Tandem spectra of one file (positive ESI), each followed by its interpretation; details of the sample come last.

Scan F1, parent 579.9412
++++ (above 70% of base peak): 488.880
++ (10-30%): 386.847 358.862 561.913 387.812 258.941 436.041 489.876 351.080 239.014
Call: Likely inorganic or metal-containing ion. Confidence 0.65. Elutes at 50 s.

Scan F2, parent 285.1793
++++ (above 70% of base peak): 154.084 [C6H13NNaO2+]
+++ (30-70%): 152.059
++ (10-30%): 199.108 153.046
+ (below 10%): 214.057 215.048 250.084 248.129 172.101 118.101
Call: Ion formula probably C12H26N2NaO4+. Confidence 0.60. Elutes at 40 s.

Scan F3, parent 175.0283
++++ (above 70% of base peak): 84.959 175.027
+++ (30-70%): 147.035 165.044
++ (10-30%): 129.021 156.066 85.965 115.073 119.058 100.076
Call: No annotation. Elutes at 31 s.

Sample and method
Source: Homo sapiens
Instrument: maXis
Study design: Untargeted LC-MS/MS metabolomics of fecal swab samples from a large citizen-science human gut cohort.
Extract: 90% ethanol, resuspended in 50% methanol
Clinical group: unhealthy (not otherwise specified)
Material: feces
Dataset: AmericanGut3K dataset
